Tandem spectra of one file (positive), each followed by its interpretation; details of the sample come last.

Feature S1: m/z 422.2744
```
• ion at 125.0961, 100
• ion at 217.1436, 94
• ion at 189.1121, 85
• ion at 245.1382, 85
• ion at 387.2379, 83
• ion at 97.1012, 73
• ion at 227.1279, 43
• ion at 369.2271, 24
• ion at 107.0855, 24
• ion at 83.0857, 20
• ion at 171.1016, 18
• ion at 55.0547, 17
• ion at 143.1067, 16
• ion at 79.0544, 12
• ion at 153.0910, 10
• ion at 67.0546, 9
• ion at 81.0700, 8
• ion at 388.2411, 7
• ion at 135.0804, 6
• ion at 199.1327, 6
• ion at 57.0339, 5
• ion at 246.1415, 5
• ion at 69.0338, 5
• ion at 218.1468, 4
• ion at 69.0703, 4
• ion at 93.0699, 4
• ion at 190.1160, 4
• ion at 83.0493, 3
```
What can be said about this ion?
Peaks explained: 245.1382 C12H21O5+, 217.1436 C11H21O4+, 189.1121 C9H17O4+. Best ion formula, uncertain: C20H40NO8+. Retention 227 s.

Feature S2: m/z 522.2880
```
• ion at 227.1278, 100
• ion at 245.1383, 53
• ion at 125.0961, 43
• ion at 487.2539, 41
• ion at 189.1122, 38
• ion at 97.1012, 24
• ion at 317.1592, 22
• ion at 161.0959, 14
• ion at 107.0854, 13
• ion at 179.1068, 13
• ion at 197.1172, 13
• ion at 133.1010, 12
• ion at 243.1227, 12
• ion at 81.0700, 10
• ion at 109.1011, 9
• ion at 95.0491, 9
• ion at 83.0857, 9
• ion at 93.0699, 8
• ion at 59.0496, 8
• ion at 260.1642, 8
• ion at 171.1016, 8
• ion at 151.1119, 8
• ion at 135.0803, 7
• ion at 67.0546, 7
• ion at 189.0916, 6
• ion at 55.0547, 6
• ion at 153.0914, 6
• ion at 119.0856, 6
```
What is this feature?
Assigned ions: 487.2539 C24H39O10+, 317.1592 C15H25O7+, 245.1383 C12H21O5+, 227.1278 C12H19O4+, 189.1122 C9H17O4+, 97.1012 C7H13+. Best ion formula, uncertain: C24H44NO11+. Retention 228 s.

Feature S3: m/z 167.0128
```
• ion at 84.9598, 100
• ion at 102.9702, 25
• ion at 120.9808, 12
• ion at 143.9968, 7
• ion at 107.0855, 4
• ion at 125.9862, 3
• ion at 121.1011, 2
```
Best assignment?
Reads as inorganic or metal-containing ion. Confidence 0.80. Retention 229 s.

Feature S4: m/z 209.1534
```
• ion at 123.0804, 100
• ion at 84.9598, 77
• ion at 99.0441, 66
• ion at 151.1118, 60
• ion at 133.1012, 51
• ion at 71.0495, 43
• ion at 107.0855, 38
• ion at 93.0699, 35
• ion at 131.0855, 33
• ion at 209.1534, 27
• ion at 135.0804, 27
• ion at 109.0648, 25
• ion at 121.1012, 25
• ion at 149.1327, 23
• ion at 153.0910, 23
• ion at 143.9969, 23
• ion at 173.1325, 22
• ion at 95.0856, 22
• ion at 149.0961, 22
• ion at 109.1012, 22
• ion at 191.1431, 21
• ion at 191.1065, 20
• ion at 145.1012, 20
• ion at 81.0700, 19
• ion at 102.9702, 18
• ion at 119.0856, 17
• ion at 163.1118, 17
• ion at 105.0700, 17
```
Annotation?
Main product ions: 151.1118 C10H15O+, 99.0441 C5H7O2+, 71.0495 C4H7O+. Ion C13H21O2+, likely [M+H]+ of C13H20O2; structure open. Confidence 0.77. Retention 229 s.
Chance of each structure for C13H20O2 [M+H]+: CC(=O)C=CC12OC1(C)CCCC2(C)C (11%) | 3,5,5-trimethyl-4-(3-oxobutyl)cyclohex-2-en-1-one, CC(=O)CCC1C(C)=CC(=O)CC1(C)C (9%) | not listed (80%)

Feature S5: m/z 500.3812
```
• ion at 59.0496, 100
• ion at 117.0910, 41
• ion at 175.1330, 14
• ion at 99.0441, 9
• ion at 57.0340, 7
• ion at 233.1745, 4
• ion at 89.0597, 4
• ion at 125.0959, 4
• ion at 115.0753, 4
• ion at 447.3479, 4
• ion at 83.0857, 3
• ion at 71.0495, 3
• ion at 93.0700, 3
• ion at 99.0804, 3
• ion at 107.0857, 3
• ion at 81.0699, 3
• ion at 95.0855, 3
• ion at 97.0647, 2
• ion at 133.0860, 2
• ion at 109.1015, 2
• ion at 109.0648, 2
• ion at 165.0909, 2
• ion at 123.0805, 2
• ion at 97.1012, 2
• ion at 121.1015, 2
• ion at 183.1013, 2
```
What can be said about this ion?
Peaks explained: 175.1330 C9H19O3+, 117.0910 C6H13O2+, 99.0441 C5H7O2+, 59.0496 C3H7O+, 57.0340 C3H5O+. Tentatively PPG (8), CC(O)COC(C)COC(C)COC(C)COC(C)COC(C)COC(C)COC(C)CO (C24H50O9, [M+NH4]+). Confidence 0.59. Retention 230 s.
Chance of each structure for C24H50O9 [M+NH4]+: PPG (8), CC(O)COC(C)COC(C)COC(C)COC(C)COC(C)COC(C)COC(C)CO (59%) | CC(O)COC(C)COC(C)COC(C)COCC(C)OCC(C)OCC(C)OCC(C)O (8%) | not listed (33%)

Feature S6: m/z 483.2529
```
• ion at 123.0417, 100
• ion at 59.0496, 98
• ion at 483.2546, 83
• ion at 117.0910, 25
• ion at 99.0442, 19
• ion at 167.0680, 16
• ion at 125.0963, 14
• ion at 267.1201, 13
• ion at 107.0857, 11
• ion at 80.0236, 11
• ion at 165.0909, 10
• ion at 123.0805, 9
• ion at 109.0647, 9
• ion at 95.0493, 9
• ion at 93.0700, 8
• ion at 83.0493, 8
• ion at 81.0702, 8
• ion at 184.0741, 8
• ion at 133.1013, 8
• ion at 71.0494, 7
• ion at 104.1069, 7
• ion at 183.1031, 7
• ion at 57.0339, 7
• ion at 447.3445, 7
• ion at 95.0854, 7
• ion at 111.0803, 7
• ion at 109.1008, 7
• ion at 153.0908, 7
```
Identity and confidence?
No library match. Candidate ion formulas, none certain: C21H35N6O7+ (100% of fragment height). Fragments with one fitting formula: 107.0857 C8H11+, 99.0442 C5H7O2+, 93.0700 C7H9+, 80.0236 C3H2N3+, 59.0496 C3H7O+. Retention 231 s.

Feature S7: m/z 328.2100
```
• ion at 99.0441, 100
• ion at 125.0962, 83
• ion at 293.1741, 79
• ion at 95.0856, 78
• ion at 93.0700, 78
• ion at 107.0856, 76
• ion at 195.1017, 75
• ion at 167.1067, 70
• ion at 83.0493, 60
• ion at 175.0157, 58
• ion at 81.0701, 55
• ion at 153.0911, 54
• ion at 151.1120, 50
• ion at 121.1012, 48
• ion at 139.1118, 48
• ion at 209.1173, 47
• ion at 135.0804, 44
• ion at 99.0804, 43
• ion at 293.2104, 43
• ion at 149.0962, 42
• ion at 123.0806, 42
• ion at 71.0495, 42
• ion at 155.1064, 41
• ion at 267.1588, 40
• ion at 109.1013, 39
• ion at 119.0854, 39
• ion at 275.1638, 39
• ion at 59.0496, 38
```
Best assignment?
Best ion formula, uncertain: C17H30NO5+. Another ion of the same compound would help confirm this. Confidence 0.61. Retention 231 s.

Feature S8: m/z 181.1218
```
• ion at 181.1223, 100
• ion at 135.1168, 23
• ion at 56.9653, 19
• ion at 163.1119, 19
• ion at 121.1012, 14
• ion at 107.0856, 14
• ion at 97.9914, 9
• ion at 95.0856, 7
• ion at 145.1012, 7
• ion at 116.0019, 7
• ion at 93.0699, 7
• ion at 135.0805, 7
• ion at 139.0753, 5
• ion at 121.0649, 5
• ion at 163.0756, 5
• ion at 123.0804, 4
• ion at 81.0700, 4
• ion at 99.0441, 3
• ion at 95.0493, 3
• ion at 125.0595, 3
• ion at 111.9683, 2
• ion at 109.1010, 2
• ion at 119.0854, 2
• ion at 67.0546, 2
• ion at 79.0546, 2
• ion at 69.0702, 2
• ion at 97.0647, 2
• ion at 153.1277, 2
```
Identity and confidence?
Main product ions: 163.1119 C11H15O+, 135.1168 C10H15+, 107.0856 C8H11+. Tentatively Dihydroactinidiolide, CC1(C)CCCC2(C)OC(=O)C=C12 (C11H16O2, [M+H]+). Confidence 0.53. Retention 231 s.
Chance of each structure for C11H16O2 [M+H]+: Dihydroactinidiolide, CC1(C)CCCC2(C)OC(=O)C=C12 (53%) | 6,6,8-trimethyl-2-oxabicyclo[3.3.1]non-7-en-3-one, CC1=CC(C)(C)C2CC(=O)OC1C2 (3%) | 5-(but-3-en-1-yl)-3-propylfuran-2(5H)-one, C=CCCC1C=C(CCC)C(=O)O1 (3%) | not listed (41%)

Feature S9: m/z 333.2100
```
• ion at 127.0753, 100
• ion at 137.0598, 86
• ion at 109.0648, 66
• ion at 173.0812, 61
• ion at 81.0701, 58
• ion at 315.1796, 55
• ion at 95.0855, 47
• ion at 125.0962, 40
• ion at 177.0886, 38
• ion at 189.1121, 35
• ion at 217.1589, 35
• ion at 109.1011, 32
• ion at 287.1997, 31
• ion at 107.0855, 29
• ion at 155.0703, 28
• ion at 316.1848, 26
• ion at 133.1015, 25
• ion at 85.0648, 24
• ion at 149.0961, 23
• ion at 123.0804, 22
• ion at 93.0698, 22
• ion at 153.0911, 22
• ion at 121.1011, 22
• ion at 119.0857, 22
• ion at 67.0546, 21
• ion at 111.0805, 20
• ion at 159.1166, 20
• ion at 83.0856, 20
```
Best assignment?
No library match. Candidate ion formulas, none certain: C17H33O4S+ (81% of fragment height). Fragments with one fitting formula: 109.1011 C8H13+, 107.0855 C8H11+, 95.0855 C7H11+, 93.0698 C7H9+, 81.0701 C6H9+. Retention 231 s.

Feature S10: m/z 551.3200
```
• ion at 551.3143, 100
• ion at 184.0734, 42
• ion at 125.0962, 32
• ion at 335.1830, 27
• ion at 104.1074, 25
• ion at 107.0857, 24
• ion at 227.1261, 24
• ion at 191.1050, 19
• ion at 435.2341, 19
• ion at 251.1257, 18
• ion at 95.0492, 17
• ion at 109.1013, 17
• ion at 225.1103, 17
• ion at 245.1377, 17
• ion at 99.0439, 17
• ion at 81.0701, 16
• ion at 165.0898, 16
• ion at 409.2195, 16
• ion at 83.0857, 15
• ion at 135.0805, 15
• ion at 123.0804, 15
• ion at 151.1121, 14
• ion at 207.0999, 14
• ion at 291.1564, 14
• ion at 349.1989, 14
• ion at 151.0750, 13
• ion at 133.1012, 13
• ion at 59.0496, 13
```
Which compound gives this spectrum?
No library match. Formula: undetermined. Fragments with one fitting formula: 109.1013 C8H13+, 107.0857 C8H11+, 104.1074 C5H14NO+, 83.0857 C6H11+, 81.0701 C6H9+. Retention 232 s.

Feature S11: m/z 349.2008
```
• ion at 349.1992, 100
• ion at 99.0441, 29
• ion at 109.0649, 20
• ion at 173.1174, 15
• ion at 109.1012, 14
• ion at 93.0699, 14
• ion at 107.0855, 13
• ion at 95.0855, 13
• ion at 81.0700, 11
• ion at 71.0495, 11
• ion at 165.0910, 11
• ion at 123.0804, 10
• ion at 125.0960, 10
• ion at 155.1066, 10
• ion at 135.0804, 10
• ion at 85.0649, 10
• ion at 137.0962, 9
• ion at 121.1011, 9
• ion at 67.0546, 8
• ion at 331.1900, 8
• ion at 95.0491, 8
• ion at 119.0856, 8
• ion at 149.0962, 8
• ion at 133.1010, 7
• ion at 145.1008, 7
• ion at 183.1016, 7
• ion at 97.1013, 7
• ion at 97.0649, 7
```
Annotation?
The ion is C20H29O5+. A better scan would help confirm this. Confidence 0.97. Retention 232 s.

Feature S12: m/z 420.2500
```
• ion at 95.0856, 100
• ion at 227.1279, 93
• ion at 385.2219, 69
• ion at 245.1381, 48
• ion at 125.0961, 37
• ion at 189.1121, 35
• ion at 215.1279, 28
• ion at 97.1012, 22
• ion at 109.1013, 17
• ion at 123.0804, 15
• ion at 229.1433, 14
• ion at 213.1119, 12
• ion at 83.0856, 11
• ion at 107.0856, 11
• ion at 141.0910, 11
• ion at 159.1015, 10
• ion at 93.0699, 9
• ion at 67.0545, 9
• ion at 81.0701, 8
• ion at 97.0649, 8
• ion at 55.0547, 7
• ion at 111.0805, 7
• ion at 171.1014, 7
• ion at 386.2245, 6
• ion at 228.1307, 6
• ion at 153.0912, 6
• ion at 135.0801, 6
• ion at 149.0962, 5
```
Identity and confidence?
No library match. Formula: undetermined. Fragments with one fitting formula: 109.1013 C8H13+, 107.0856 C8H11+, 97.1012 C7H13+, 95.0856 C7H11+, 83.0856 C6H11+. Retention 233 s.

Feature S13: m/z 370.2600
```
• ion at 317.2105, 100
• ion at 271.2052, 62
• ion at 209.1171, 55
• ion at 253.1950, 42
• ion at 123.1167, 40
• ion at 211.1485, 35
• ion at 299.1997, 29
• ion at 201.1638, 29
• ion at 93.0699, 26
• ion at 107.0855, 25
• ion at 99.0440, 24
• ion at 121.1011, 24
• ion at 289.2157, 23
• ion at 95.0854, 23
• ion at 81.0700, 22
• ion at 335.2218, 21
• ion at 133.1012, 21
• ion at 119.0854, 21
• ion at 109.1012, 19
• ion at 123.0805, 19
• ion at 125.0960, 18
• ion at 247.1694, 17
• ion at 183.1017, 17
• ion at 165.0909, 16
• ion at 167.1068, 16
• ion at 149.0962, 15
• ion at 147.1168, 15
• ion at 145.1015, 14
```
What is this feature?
Peaks explained: 317.2105 C20H29O3+, 271.2052 C19H27O+. Best ion formula, uncertain: C20H36NO5+. Confidence 0.59. Retention 233 s.

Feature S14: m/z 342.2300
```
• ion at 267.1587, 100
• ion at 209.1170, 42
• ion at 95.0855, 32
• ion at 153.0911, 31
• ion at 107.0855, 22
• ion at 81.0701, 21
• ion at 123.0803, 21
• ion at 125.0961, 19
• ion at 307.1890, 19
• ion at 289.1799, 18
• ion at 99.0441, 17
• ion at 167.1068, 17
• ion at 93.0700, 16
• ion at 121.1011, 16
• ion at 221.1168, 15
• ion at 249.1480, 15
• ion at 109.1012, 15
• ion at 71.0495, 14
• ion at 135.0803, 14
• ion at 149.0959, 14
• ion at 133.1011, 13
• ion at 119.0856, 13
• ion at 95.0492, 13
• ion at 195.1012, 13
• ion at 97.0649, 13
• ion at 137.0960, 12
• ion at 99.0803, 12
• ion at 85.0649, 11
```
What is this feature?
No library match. Formula: undetermined. Fragments with one fitting formula: 109.1012 C8H13+, 107.0855 C8H11+, 95.0855 C7H11+, 93.0700 C7H9+, 81.0701 C6H9+. Retention 235 s.

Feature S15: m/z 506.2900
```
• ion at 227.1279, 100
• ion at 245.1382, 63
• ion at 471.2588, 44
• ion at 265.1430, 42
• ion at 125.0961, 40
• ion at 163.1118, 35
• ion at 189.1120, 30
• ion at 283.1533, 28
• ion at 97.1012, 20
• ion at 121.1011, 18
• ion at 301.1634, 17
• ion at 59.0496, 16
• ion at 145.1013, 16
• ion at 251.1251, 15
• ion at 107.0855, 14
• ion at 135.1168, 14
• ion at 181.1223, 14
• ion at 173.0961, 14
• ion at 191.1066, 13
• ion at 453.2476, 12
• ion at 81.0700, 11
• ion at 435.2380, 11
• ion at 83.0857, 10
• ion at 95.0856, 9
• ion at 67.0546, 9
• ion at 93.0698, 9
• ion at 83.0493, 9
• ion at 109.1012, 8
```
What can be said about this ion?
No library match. Candidate ion formulas, none certain: C28H44NO5S+ (96% of fragment height). Fragments with one fitting formula: 145.1013 C11H13+, 135.1168 C10H15+, 107.0855 C8H11+, 97.1012 C7H13+, 59.0496 C3H7O+. Retention 235 s.

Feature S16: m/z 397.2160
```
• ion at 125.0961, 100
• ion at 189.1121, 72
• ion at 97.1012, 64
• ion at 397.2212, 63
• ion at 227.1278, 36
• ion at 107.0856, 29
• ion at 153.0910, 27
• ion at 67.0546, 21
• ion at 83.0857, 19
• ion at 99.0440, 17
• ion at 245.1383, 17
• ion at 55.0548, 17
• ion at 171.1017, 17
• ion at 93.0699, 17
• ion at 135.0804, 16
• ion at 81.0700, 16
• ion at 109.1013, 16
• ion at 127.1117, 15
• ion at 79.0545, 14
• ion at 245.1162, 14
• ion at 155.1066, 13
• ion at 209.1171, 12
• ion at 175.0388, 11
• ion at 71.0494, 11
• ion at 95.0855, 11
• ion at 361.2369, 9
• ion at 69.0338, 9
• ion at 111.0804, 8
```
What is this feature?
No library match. Candidate ion formulas, none certain: C20H33N2O4S+ (96% of fragment height). Fragments with one fitting formula: 107.0856 C8H11+, 97.1012 C7H13+, 83.0857 C6H11+, 67.0546 C5H7+, 55.0548 C4H7+. Retention 236 s.

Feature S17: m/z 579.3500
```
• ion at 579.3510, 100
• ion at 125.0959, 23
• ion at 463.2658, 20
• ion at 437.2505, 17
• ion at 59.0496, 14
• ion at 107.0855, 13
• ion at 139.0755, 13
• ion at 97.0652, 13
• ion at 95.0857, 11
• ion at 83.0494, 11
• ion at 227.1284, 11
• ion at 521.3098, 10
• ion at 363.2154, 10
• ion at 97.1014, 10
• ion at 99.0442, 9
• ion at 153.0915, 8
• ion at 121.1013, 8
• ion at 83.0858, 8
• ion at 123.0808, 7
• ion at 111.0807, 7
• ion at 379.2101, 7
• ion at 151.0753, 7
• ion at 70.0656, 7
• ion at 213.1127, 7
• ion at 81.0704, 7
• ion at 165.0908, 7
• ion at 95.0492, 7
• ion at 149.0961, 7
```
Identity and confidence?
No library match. Formula: undetermined. Fragments with one fitting formula: 107.0855 C8H11+, 97.0652 C6H9O+, 95.0857 C7H11+, 83.0494 C5H7O+, 59.0496 C3H7O+. Retention 237 s.

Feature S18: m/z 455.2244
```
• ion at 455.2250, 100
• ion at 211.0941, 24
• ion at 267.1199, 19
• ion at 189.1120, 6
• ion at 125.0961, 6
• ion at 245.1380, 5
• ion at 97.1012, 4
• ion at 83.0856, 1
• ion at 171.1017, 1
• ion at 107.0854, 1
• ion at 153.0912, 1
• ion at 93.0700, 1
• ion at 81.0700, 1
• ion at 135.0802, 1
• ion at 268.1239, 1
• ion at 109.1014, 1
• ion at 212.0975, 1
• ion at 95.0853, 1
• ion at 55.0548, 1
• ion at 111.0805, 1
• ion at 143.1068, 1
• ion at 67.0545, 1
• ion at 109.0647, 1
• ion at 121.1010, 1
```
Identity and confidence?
Fragment formulas: 267.1199 C12H20NaO5+, 211.0941 C9H16NaO4+, 189.1120 C9H17O4+. Best ion formula, uncertain: C21H36NaO9+. Retention 237 s.

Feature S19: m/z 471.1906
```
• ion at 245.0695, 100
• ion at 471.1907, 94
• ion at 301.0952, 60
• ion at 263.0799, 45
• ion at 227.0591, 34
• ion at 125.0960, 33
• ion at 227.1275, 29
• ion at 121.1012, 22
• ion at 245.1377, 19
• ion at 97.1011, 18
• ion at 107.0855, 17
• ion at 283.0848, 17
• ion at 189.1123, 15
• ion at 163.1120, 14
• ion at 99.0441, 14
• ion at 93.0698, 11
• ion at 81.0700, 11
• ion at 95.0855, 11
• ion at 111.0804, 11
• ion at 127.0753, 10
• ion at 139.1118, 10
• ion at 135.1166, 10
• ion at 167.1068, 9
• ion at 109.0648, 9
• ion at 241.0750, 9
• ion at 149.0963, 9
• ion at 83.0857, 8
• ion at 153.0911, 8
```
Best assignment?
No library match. Candidate ion formulas, none certain: C28H27N2O5+ (100% of fragment height). Fragments with one fitting formula: 163.1120 C11H15O+, 107.0855 C8H11+, 97.1011 C7H13+, 93.0698 C7H9+, 81.0700 C6H9+. Retention 237 s.

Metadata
Organism: Homo sapiens
Mass spectrometer: Q Exactive
Method: C18 positive ESI, Q Exactive
Material: anal region
Extract: ethanol-water (9:1)
Clinical group: healthy
Study: Amerindians UrbanizationGradient
MassIVE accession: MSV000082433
